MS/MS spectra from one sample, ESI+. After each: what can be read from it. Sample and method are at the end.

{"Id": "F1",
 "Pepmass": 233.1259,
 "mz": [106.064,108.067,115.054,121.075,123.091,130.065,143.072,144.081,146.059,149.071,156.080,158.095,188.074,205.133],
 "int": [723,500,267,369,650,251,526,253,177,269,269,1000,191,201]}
Losses from the precursor: CO to 205.133, C2H5NO2 to 158.095. Peaks explained: 158.095 C11H12N+, 156.080 C11H10N+, 149.071 C8H9N2O+, 123.091 C7H11N2+, 121.075 C7H9N2+, 106.064 C7H8N+. Best ion formula, uncertain: C13H17N2O2+. It comes off at 3.0 min.

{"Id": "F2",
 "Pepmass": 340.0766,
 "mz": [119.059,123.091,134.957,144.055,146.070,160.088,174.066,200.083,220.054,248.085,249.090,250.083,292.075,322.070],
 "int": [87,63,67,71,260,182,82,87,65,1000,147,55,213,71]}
Losses from the precursor: CH4S to 292.075. Formula candidates: C10H18N3O8S+ (score 0.22, explains 96%). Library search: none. It comes off at 4.4 min.

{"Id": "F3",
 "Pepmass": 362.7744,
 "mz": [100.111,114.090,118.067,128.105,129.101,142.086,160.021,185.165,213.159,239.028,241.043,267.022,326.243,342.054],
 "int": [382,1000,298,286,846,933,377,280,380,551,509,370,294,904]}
Low-mass fragments fit 100.111 C6H14N+. No formula scored well. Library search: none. It comes off at 5.5 min.

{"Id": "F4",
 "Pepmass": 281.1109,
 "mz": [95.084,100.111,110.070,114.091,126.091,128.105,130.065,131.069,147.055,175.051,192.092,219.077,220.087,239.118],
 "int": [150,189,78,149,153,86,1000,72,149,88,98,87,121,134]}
Low-mass fragments fit 100.111 C6H14N+. Formula candidates: C13H17N2O5+ (score 0.45, explains 82%). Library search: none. It comes off at 5.0 min.

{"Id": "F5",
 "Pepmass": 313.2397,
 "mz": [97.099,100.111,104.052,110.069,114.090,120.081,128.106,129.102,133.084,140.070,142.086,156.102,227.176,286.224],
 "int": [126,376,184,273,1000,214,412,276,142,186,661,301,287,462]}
Low-mass fragments fit 100.111 C6H14N+, 97.099 C7H13+. No formula scored well. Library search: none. It comes off at 5.1 min.

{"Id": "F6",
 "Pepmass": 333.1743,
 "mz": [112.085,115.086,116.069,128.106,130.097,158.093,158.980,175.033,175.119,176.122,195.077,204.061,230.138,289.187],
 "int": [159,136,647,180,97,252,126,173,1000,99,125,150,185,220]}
Losses from the precursor: CO2 to 289.187. Low-mass fragments fit 116.069 C5H10NO2+, 115.086 C5H11N2O+. No formula scored well. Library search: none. It comes off at 1.9 min.

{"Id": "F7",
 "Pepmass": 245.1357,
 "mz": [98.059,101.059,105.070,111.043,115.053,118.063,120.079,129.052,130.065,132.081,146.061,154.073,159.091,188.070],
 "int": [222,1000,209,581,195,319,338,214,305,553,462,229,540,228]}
Losses from the precursor: C3H9NO2 to 154.073. Formula candidates: C13H17N4O+ (score 0.10, explains 85%). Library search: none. It comes off at 4.7 min.

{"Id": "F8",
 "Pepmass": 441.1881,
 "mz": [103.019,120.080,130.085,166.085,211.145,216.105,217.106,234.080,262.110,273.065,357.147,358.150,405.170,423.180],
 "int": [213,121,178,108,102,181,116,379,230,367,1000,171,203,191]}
Losses from the precursor: H2O to 423.180, 2 H2O to 405.170. Best ion formula, uncertain: C17H33N2O9S+. It comes off at 3.9 min.

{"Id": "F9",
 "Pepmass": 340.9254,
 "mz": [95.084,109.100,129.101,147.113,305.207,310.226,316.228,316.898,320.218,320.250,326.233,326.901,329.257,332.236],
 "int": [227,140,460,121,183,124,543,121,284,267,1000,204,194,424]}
No formula scored well. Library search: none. It comes off at 6.0 min.

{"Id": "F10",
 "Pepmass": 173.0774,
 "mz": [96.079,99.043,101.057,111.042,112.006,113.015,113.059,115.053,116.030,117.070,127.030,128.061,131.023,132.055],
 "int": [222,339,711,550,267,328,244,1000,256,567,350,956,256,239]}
No formula scored well. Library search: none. It comes off at 5.7 min.

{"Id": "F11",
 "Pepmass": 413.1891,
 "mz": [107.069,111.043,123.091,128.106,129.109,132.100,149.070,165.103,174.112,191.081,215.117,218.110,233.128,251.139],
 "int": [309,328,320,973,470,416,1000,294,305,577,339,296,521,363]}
Losses from the precursor: C6H10O5 to 251.139, C6H12O6 to 233.128. Low-mass fragments fit 107.069 C4H11O3+. Formula candidates: C19H29N2O8+ (score 0.24, explains 87%). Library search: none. It comes off at 3.9 min.

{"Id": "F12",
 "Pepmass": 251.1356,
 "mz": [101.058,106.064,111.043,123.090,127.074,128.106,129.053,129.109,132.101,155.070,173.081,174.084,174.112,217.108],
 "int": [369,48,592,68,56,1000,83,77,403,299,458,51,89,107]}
Formula candidates: C13H19N2O3+ (score 0.59, explains 91%). If right, neutral C13H18N2O3, [M+H]+. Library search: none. It comes off at 3.9 min.

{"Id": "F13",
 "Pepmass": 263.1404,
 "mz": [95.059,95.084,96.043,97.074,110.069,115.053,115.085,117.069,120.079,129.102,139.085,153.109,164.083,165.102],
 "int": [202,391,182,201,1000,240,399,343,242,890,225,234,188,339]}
Low-mass fragments fit 115.085 C5H11N2O+. No formula scored well. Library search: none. It comes off at 5.3 min.

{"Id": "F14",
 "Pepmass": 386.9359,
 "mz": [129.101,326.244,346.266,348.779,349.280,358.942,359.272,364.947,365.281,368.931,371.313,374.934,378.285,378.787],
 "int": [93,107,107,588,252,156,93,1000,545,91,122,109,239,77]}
Losses from the precursor: CO to 358.942. No formula scored well. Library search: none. It comes off at 5.6 min.

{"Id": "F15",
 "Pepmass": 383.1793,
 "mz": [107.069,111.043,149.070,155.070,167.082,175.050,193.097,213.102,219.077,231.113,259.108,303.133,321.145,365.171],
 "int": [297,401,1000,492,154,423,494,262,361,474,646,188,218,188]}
Losses from the precursor: H2O to 365.171. Low-mass fragments fit 107.069 C4H11O3+. No formula scored well. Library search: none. It comes off at 4.4 min.

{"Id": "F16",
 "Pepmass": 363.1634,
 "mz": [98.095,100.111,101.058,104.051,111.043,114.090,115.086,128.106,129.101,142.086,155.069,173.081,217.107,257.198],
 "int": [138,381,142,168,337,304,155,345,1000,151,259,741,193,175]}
Losses from the precursor: C6H10O4 to 217.107. Low-mass fragments fit 115.086 C5H11N2O+, 100.111 C6H14N+, 98.095 C6H12N+. Formula candidates: C17H23N4O5+ (score 0.12, explains 91%). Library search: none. It comes off at 5.8 min.

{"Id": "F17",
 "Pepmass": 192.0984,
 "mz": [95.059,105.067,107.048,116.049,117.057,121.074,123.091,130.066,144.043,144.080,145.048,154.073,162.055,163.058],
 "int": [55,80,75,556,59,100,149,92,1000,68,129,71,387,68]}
Best ion formula, uncertain: C11H14NO2+. This scan alone may not settle the call. It comes off at 2.0 min.

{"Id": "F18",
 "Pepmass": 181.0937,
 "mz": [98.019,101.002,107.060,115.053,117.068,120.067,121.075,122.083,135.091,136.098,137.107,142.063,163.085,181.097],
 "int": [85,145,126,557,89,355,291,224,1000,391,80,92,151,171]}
Best ion formula, uncertain: C9H13N2O2+. It comes off at 4.3 min.

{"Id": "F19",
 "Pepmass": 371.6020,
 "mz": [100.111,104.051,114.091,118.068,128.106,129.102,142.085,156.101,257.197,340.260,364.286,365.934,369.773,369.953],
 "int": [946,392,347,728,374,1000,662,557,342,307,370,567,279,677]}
Low-mass fragments fit 100.111 C6H14N+. No formula scored well. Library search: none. It comes off at 5.8 min.

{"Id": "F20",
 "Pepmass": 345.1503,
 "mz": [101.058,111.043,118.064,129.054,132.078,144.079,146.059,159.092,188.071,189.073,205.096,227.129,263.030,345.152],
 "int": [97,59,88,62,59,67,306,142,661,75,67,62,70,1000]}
Best ion formula, uncertain: C14H26NaO8+. Another ion of the same compound would help confirm this. Some main peaks are unassigned, so the spectrum may be mixed. It comes off at 4.7 min.

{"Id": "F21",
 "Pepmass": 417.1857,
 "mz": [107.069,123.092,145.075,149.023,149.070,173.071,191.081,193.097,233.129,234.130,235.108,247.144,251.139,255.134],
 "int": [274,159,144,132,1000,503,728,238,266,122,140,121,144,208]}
Losses from the precursor: C6H10O5 to 255.134. Best ion formula, uncertain: C18H29N2O9+. This scan alone may not settle the call. It comes off at 3.8 min.

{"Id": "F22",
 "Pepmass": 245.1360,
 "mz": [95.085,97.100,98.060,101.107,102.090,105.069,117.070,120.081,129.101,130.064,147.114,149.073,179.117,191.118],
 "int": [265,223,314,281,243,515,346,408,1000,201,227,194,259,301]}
Low-mass fragments fit 101.107 C5H13N2+, 97.100 C7H13+. No formula scored well. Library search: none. It comes off at 6.1 min.

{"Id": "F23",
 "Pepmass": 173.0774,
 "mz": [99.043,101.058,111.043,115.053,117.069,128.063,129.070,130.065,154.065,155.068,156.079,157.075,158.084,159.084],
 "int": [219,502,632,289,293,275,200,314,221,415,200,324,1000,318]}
Losses from the precursor: H2O to 155.068. No formula scored well. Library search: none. It comes off at 3.6 min.

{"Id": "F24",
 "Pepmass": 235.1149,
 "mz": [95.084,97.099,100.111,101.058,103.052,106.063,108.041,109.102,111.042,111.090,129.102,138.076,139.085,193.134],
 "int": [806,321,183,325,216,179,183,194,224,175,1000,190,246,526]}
Low-mass fragments fit 109.102 C8H13+, 100.111 C6H14N+, 97.099 C7H13+. No formula scored well. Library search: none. It comes off at 5.8 min.

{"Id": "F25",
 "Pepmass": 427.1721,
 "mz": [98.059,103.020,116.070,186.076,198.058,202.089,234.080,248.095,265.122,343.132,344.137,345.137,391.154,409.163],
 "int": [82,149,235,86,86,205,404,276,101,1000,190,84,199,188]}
Losses from the precursor: H2O to 409.163, 2 H2O to 391.154, C6H10O5 to 265.122. Low-mass fragments fit 116.070 C5H10NO2+. No formula scored well. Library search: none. It comes off at 2.0 min.

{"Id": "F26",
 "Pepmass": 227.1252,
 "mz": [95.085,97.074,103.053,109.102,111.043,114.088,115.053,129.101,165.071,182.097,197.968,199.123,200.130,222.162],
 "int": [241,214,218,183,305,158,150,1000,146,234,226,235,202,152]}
Losses from the precursor: C5H8O4 to 95.085. No formula scored well. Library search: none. It comes off at 6.1 min.

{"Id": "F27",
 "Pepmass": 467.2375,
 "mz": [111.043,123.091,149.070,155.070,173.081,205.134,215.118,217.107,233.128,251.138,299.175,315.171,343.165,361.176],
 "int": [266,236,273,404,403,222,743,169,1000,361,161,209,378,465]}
Formula candidates: C23H35N2O8+ (score 0.23, explains 100%). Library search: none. It comes off at 5.0 min.

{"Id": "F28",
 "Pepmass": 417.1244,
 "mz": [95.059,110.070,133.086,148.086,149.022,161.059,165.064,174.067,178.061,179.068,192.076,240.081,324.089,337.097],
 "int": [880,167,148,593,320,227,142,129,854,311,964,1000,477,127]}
No formula scored well. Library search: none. It comes off at 4.3 min.

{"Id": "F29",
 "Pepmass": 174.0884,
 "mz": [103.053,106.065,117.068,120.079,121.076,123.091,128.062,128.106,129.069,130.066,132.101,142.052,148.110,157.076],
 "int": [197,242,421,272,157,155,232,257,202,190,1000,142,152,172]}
Best ion formula, uncertain: C11H12NO+. Possibly formed in the source. Some main peaks are unassigned, so the spectrum may be mixed. It comes off at 4.2 min.

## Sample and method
Organism or sample type: Photorhabdus or Xenorhabdus
Mass spectrometer: impact
Preparation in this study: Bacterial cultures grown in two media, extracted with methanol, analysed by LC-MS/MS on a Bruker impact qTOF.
Extract: methanol
Method: Bruker impact qTOF LC-MS/MS
Material: bacterial culture extract
Data set: PhotoXeno Thai screen
